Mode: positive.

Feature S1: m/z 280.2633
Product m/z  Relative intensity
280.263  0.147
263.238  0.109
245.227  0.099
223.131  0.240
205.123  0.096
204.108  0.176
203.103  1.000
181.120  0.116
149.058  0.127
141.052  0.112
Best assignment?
Ion formula probably C18H34NO+. Much of the strong signal is not assigned to this ion. Retention 195 s.

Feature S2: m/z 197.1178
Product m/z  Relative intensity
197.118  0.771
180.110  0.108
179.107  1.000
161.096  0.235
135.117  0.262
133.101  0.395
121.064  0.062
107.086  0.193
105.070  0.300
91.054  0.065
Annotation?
[M+H]+ of C11H16O3, probably Loliolide, CC1(C)CC(O)CC2(C)OC(=O)C=C12. Class: Benzofurans. Retention 163 s.
Ranked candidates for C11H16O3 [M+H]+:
  Loliolide, CC1(C)CC(O)CC2(C)OC(=O)C=C12 (83%)
  something else (17%)
Annotated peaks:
  m/z 91.054 C7H7+ loss of C4H10O3
  m/z 105.070 C8H9+ loss of C3H8O3
  m/z 107.086 C8H11+ loss of C3H6O3
  m/z 121.064 C8H9O+ loss of C3H8O2
  m/z 133.101 C10H13+ loss of CH2O2 + H2O
  m/z 135.117 C10H15+ loss of CH2O3
  m/z 161.096 C11H13O+ loss of 2 H2O
  m/z 179.107 C11H15O2+ loss of H2O
  m/z 197.118 C11H17O3+ precursor

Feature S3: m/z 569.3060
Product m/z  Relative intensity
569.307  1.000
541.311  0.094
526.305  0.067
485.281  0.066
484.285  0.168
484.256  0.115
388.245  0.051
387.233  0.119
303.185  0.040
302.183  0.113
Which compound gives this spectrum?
C27H42N6NaO6+; most likely C27H42N6O6 as [M+Na]+. No structure assigned. Class: Carboxylic acids and derivatives. This ion alone may not settle the call. Retention 276 s.
Annotated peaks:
  m/z 485.281 C23H38N6NaO4+ loss of C4H4O2
  m/z 541.311 C26H42N6NaO5+ loss of CO
  m/z 569.307 C27H42N6NaO6+ precursor

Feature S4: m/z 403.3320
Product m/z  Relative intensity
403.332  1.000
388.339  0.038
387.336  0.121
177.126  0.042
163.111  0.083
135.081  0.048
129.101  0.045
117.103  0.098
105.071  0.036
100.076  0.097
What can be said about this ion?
Ion formula probably C25H43N2O2+. Retention 182 s.
Annotated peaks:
  m/z 100.076 C5H10NO+
  m/z 105.071 C8H9+
  m/z 117.103 C5H13N2O+
  m/z 129.101 C6H13N2O+
  m/z 135.081 C9H11O+
  m/z 163.111 C11H15O+
  m/z 403.332 C25H43N2O2+ precursor

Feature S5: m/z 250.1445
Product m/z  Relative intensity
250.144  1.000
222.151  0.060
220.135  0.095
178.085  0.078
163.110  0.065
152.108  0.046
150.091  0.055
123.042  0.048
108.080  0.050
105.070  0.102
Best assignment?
Ion formula probably C14H20NO3+. A better scan would help confirm this. Retention 179 s.

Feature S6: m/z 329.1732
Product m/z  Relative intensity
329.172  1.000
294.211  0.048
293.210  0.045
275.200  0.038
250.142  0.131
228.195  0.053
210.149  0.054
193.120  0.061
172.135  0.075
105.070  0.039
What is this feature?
Ion formula probably C18H26NaO4+. A better scan would help confirm this. Retention 180 s.

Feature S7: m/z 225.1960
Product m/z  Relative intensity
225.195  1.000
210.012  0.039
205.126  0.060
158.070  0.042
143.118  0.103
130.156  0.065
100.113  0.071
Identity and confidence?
Tentatively Dicyclohexylurea, O=C(NC1CCCCC1)NC1CCCCC1 (C13H24N2O, [M+H]+). Retention 202 s.

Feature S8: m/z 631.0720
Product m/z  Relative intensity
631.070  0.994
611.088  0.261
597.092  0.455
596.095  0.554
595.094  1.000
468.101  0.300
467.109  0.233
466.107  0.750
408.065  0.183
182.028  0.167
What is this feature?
C24H30Cl2N2NaO8S2+; most likely C24H30Cl2N2O8S2 as [M+Na]+. No structure assigned. This ion alone may not settle the call. Retention 212 s.
Annotated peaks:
  m/z 182.028 C8H8NO2S+
  m/z 595.094 C24H29ClN2NaO8S2+ loss of HCl
  m/z 631.070 C24H30Cl2N2NaO8S2+ precursor

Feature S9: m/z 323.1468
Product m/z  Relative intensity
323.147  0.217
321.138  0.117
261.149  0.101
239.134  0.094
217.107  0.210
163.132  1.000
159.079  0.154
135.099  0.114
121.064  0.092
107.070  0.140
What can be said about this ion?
Small ions: 163.132 C8H19O3+, 107.070 C4H11O3+. Retention 167 s.

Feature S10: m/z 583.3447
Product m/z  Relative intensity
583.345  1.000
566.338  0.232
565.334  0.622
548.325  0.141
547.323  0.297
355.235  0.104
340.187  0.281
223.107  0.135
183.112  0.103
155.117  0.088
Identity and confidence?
C27H47N6O8+; most likely C27H46N6O8 as [M+H]+. No structure assigned. Retention 162 s.
Annotated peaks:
  m/z 183.112 C9H15N2O2+
  m/z 223.107 C11H15N2O3+
  m/z 340.187 C16H26N3O5+
  m/z 547.323 C27H43N6O6+ loss of 2 H2O
  m/z 565.334 C27H45N6O7+ loss of H2O
  m/z 583.345 C27H47N6O8+ precursor

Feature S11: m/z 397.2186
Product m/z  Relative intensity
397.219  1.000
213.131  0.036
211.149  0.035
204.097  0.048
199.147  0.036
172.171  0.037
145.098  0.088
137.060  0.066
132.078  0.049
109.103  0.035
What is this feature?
C19H34NaO7+; most likely C19H34O7 as [M+Na]+. No structure assigned. This ion alone may not settle the call. Retention 211 s.
Annotated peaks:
  m/z 137.060 C8H9O2+
  m/z 211.149 C16H19+ loss of C3H15NaO7
  m/z 397.219 C19H34NaO7+ precursor

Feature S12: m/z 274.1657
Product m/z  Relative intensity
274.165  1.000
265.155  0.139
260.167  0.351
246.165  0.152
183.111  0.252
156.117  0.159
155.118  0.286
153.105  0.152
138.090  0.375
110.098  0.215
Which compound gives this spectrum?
Small ions: 155.118 C8H15N2O+. Retention 275 s.

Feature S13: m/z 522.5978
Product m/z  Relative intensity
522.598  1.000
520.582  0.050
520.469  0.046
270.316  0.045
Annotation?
Ion formula C36H76N+; adduct and structure open. Retention 61 s.

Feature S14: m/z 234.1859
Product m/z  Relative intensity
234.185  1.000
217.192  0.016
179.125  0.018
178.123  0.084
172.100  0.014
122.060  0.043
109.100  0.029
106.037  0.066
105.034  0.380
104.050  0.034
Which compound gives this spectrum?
Tentatively N,N-dibutylbenzamide, CCCCN(CCCC)C(=O)c1ccccc1 (C15H23NO, [M+H]+). Class: Benzene and substituted derivatives. Retention 271 s.
Ranked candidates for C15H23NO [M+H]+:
  N,N-dibutylbenzamide, CCCCN(CCCC)C(=O)c1ccccc1 (51%)
  something else (49%)
Annotated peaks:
  m/z 104.050 C7H6N+ loss of C8H18O
  m/z 105.034 C7H5O+ loss of C8H19N
  m/z 109.100 C8H13+ loss of C7H11NO
  m/z 122.060 C7H8NO+ loss of C8H16
  m/z 178.123 C11H16NO+ loss of C4H8
  m/z 234.185 C15H24NO+ precursor

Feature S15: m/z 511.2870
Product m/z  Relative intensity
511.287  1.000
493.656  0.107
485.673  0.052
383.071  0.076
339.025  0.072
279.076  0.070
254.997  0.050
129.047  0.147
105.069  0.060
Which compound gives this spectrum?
Ion formula probably C25H44NaO9+. This ion alone may not settle the call. Retention 266 s.

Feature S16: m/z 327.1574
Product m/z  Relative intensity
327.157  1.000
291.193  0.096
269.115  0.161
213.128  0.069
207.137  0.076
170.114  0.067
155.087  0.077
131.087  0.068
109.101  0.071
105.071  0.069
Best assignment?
Ion formula probably C18H24NaO4+. Retention 190 s.

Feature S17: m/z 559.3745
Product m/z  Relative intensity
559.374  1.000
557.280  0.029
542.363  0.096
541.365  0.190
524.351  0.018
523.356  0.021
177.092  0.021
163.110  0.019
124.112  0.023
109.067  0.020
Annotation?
Losses from the precursor: H2O to 541.365. Small ions: 124.112 C8H14N+. Retention 187 s.

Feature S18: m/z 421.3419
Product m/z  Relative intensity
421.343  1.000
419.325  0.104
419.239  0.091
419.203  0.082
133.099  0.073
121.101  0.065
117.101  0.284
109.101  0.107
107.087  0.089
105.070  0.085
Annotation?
Small ions: 121.101 C9H13+, 117.101 C5H13N2O+, 109.101 C8H13+, 107.087 C8H11+, 105.070 C8H9+. Ranked ion formulas (unconfirmed): C25H45N2O3+ 0.41. Retention 182 s.

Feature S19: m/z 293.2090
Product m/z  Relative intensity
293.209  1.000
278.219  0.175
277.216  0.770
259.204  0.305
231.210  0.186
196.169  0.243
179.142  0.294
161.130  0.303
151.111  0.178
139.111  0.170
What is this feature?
Not annotated. Retention 268 s.

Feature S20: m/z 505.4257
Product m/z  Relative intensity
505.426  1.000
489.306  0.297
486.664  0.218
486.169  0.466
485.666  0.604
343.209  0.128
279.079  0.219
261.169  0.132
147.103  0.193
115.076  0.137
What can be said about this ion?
Ion formula probably C32H57O4+. A better scan would help confirm this. Much of the strong signal is not assigned to this ion. Retention 268 s.

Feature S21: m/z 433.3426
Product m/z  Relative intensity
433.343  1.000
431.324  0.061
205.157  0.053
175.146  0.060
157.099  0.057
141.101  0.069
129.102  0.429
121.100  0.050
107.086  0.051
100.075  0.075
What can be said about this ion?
Ion formula probably C26H45N2O3+. Retention 186 s.
Annotated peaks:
  m/z 100.075 C5H10NO+
  m/z 107.086 C8H11+
  m/z 129.102 C6H13N2O+
  m/z 205.157 C14H21O+
  m/z 433.343 C26H45N2O3+ precursor

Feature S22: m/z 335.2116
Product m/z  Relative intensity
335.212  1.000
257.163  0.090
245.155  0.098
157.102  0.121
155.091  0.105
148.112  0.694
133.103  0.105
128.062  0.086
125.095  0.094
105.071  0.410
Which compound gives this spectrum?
C22H27N2O+; most likely C22H26N2O as [M+H]+. No structure assigned. Retention 182 s.
Annotated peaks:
  m/z 105.071 C8H9+
  m/z 128.062 C10H8+•
  m/z 148.112 C10H14N+ loss of C12H13NO
  m/z 157.102 C12H13+ loss of C10H14N2O
  m/z 335.212 C22H27N2O+ precursor

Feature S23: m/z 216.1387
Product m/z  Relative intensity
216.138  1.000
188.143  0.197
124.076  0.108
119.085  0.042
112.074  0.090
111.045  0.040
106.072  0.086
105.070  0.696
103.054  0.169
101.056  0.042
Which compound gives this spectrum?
C14H18NO+; most likely C14H17NO as [M+H]+. No structure assigned. Retention 191 s.
Annotated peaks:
  m/z 103.054 C8H7+ loss of C6H11NO
  m/z 105.070 C8H9+ loss of C6H9NO
  m/z 119.085 C9H11+ loss of C5H7NO
  m/z 124.076 C7H10NO+ loss of C7H8
  m/z 188.143 C13H18N+ loss of CO
  m/z 216.138 C14H18NO+ precursor

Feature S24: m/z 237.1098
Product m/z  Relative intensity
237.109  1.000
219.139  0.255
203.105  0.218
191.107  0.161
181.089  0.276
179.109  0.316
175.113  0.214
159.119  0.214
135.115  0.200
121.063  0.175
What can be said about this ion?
Ion formula C11H18NaO4+; adduct and structure open. This ion alone may not settle the call. Retention 176 s.

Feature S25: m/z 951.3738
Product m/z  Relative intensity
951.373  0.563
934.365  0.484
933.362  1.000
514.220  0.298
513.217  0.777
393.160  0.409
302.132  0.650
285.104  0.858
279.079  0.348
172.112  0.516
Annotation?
Losses from the precursor: H2O to 933.362. Small ions: 172.112 C12H14N+. Retention 214 s.

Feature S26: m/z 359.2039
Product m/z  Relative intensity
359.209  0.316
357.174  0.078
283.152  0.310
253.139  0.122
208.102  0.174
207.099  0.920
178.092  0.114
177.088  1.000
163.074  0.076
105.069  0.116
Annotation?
Ion formula C14H27N6O5+; adduct and structure open. Class: Organonitrogen compounds. Retention 182 s.
Ranked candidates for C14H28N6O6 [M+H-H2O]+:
  COCN(CO)c1nc(N(COC)COC)nc(N(COC)COC)n1 (30%)
  something else (70%)
Annotated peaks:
  m/z 207.099 C10H13N3O2+•
  m/z 253.139 C10H17N6O2+ loss of C4H10O3
  m/z 283.152 C11H19N6O3+ loss of C3H8O2

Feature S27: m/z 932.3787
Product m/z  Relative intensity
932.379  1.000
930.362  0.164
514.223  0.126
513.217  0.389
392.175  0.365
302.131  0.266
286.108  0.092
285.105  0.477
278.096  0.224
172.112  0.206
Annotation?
Small ions: 172.112 C12H14N+. Retention 256 s.

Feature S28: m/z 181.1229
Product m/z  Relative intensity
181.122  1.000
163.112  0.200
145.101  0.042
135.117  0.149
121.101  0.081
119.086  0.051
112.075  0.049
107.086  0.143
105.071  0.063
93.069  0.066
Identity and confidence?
[M+H]+ of C11H16O2, probably Dihydroactinidiolide, CC1(C)CCCC2(C)OC(=O)C=C12. Class: Benzofurans. Retention 195 s.
Ranked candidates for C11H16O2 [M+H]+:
  Dihydroactinidiolide, CC1(C)CCCC2(C)OC(=O)C=C12 (80%)
  something else (20%)
Annotated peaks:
  m/z 93.069 C7H9+ loss of C4H8O2
  m/z 105.071 C8H9+ loss of C3H8O2
  m/z 107.086 C8H11+ loss of C3H6O2
  m/z 119.086 C9H11+ loss of C2H6O2
  m/z 121.101 C9H13+ loss of C2H4O2
  m/z 135.117 C10H15+ loss of CH2O2
  m/z 145.101 C11H13+ loss of 2 H2O
  m/z 163.112 C11H15O+ loss of H2O
  m/z 181.122 C11H17O2+ precursor

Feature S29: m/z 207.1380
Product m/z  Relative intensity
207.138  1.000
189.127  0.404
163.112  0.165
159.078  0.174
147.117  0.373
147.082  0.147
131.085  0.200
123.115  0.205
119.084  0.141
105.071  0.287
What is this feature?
Ion formula C13H19O2+; adduct and structure open. This ion alone may not settle the call. Retention 185 s.

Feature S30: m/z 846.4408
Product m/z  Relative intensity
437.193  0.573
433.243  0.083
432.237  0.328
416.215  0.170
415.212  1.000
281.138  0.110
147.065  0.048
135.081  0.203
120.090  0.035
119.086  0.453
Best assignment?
Ion formula probably C48H64NO12+. This ion alone may not settle the call. Retention 231 s.
Annotated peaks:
  m/z 119.086 C9H11+
  m/z 135.081 C9H11O+
  m/z 147.065 C6H11O4+
  m/z 281.138 C15H21O5+
  m/z 415.212 C24H31O6+
  m/z 432.237 C24H34NO6+
  m/z 437.193 C26H29O6+

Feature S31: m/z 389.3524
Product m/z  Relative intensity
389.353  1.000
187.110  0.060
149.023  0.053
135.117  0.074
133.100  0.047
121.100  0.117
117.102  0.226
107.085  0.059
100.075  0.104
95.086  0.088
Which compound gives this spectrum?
Ion formula probably C25H45N2O+. Retention 233 s.
Annotated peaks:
  m/z 95.086 C7H11+
  m/z 100.075 C5H10NO+
  m/z 107.085 C8H11+
  m/z 117.102 C5H13N2O+
  m/z 133.100 C10H13+
  m/z 135.117 C10H15+
  m/z 187.110 C13H15O+
  m/z 389.353 C25H45N2O+ precursor

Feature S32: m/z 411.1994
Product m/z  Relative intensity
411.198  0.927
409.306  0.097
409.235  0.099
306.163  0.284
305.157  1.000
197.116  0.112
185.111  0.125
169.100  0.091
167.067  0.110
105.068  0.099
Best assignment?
Unassigned. Retention 170 s.

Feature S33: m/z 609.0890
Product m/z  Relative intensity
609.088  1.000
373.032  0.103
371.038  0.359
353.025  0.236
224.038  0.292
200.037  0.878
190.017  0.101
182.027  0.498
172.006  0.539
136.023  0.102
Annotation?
C24H31Cl2N2O8S2+; most likely C24H30Cl2N2O8S2 as [M+H]+. No structure assigned. Retention 212 s.
Annotated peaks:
  m/z 136.023 C3H6NO5+
  m/z 172.006 C6H6NO3S+
  m/z 182.027 C8H8NO2S+
  m/z 190.017 C6H8NO4S+
  m/z 200.037 C8H10NO3S+
  m/z 224.038 C10H10NO3S+
  m/z 373.032 C16H18ClO4S2+
  m/z 609.088 C24H31Cl2N2O8S2+ precursor

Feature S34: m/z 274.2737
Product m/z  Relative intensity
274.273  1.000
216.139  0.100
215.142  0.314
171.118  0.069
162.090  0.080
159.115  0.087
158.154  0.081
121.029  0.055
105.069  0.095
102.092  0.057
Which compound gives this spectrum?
Ion formula probably C16H36NO2+. A better scan would help confirm this. Retention 197 s.

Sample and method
Sample origin: Cyanobacteria
Mass spectrometer: maXis
Study: Cyanobacteria Plate 32 33 34
